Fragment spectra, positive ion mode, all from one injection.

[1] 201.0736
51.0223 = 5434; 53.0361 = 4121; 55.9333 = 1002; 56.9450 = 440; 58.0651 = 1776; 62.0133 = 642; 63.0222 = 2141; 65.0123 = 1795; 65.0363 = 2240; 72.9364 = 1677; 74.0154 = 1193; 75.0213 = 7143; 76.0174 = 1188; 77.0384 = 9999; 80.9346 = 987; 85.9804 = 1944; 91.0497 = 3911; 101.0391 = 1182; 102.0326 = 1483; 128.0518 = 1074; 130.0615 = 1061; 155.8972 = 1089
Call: Low-mass fragments fit 77.0384 C6H5+, 58.0651 C3H8N+. tR 0.6 min.

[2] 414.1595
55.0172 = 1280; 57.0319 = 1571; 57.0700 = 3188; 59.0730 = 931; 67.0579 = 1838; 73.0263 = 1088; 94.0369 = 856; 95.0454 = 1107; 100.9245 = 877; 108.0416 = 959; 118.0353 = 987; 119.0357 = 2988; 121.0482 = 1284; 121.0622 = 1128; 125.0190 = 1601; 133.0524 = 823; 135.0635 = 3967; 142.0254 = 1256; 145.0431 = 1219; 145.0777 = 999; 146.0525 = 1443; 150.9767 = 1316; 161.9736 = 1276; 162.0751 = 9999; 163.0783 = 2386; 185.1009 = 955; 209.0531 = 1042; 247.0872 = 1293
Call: Low-mass fragments fit 57.0700 C4H9+, 57.0319 C3H5O+, 55.0172 C3H3O+. tR 0.8 min.

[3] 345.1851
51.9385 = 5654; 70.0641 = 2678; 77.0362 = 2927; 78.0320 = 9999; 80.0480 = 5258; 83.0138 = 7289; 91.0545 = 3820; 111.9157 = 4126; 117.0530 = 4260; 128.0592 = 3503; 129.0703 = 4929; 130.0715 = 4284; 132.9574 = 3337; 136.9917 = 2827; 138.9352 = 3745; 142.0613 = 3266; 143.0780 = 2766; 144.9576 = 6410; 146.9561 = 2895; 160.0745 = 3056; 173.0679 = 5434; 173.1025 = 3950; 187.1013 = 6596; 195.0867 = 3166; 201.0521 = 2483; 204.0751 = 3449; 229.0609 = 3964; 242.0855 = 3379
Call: Low-mass fragments fit 129.0703 C10H9+, 117.0530 C5H9O3+, 91.0545 C7H7+, 83.0138 C4H3O2+, 70.0641 C4H8N+. Possible markers: 91.0545 (benzyl or tropylium), 70.0641 (proline immonium). tR 1.3 min.

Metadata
Species: Antarctic bacteria
Acquired on: Agilent QTOF
Study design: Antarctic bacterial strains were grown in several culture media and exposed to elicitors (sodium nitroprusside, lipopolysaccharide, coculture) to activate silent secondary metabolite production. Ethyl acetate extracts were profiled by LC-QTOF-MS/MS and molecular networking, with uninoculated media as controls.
Medium: CGA
Study: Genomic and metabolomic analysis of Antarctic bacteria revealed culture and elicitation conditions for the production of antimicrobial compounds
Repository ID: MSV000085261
